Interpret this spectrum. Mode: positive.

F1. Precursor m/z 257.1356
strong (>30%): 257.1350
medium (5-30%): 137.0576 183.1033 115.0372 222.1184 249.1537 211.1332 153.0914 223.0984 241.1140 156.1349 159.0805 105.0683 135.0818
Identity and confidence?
Formula: undetermined. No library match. RT = 2.1 min

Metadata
Species named by the depositors: Homo sapiens
Acquired on: maXis
Preparation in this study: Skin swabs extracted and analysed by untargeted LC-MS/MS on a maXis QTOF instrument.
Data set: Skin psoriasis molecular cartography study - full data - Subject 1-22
